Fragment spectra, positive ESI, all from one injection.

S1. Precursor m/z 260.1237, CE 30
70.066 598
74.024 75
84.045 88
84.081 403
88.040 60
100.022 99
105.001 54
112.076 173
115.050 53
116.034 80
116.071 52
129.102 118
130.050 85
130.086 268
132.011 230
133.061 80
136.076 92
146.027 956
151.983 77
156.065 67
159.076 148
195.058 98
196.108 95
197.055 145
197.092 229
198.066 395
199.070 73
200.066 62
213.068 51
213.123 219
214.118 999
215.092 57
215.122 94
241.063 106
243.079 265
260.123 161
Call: Neutral losses: CH2O2 to 214.118. Fragment formulas: 214.118 C9H16N3O3+, 130.086 C6H12NO2+, 84.081 C5H10N+, 70.066 C4H8N+. Tentative composition C10H18N3O5+. Likely class: Carboxylic acids and derivatives. RT 8.4 min.

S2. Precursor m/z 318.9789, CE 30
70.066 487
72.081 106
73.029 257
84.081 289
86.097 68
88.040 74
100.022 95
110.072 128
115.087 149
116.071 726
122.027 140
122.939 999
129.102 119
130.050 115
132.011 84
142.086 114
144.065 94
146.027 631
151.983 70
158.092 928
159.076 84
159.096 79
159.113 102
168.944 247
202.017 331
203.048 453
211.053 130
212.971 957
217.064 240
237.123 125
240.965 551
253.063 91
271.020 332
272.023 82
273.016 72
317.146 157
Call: Low-mass fragments fit 116.071 C5H10NO2+, 84.081 C5H10N+, 70.066 C4H8N+. No confident formula. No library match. RT 8.4 min.

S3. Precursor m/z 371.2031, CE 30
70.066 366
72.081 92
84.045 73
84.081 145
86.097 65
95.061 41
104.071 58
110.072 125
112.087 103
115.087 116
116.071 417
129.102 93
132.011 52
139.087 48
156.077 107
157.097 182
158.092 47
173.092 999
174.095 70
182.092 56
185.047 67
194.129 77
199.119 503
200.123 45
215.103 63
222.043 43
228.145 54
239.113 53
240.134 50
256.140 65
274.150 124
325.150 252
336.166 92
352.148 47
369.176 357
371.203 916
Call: Low-mass fragments fit 173.092 C7H13N2O3+, 116.071 C5H10NO2+, 70.066 C4H8N+. Formula candidates: C15H27N6O5+ 0.39. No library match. RT 8.5 min.

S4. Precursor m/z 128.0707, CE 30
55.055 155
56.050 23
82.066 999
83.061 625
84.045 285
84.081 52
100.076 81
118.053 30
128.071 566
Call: Neutral losses: CH2O2 to 82.066. Main product ions: 84.045 C4H6NO+, 82.066 C5H8N+, 55.055 C4H7+. Likely formula C6H9NO2 ([M+H]+, ion C6H10NO2+). RT 8.5 min.
Ranked candidates for C6H9NO2 [M+H]+: 4-Methylene-proline, C=C1CNC(C(=O)O)C1, p=7%; 2,3,4,5-tetrahydropyridine-2-carboxylic acid, O=C(O)C1CCCC=N1, p=7%; O=C(O)C1=NCCCC1, p=6%; not listed, p=80%

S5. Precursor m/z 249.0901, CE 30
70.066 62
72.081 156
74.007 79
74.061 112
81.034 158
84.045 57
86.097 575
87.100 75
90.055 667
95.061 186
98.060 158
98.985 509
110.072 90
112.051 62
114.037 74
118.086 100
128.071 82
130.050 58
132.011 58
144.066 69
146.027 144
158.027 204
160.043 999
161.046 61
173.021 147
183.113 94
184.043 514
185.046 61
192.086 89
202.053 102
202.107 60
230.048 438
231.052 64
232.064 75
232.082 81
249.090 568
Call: Neutral losses: C3H9NO2 to 158.027. Low-mass fragments fit 95.061 C5H7N2+, 90.055 C3H8NO2+, 86.097 C5H12N+. No confident formula. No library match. RT 8.5 min.

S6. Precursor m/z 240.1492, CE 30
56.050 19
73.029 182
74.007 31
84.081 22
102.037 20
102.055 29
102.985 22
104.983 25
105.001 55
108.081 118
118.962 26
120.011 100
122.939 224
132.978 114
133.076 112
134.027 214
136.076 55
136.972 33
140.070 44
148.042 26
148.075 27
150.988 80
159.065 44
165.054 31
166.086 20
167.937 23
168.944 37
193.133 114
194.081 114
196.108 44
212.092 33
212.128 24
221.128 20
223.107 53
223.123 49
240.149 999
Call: Fragment formulas: 223.123 C15H15N2+, 133.076 C8H9N2+, 108.081 C7H10N+, 84.081 C5H10N+, 56.050 C3H6N+. Tentative composition C15H18N3+. The spectrum may be mixed. RT 8.5 min.

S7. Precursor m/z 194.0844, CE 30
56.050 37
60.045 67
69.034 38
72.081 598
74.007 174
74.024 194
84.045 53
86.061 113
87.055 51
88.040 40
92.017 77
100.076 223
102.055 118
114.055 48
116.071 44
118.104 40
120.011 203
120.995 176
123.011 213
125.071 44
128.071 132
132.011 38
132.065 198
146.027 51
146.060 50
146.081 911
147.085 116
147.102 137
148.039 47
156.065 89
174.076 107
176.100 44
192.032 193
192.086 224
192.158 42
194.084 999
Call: Neutral losses: CH4S to 146.081. Tentative composition C7H16NO3S+. This spectrum alone may not be enough to confirm it. RT 8.5 min.

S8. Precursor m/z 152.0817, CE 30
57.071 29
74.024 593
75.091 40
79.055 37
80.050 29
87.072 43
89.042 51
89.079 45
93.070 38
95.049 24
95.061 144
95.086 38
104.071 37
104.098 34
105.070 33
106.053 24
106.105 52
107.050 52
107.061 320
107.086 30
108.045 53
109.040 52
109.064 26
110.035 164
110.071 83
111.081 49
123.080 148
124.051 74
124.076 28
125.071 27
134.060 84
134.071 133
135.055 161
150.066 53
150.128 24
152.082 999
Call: Neutral losses: CH3NO to 107.061. Assigned ions: 135.055 C7H7N2O+, 110.035 C4H4N3O+, 107.061 C6H7N2+, 95.061 C5H7N2+. Composition C7H10N3O+; not identified further. The spectrum may be mixed. RT 8.5 min.

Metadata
Source: Mus musculus gut microbiota
Acquired on: Thermo Q Exactive Orbitrap
This injection: time: 24 h; material: culture medium of fecal microbiota; method: HILIC positive mode; dose: 4 g/L; treatment: 13C-cellulose; chromatography: HILIC; SeQuant ZIC-HILIC (150 x 2.1mm, 5um)
Dataset: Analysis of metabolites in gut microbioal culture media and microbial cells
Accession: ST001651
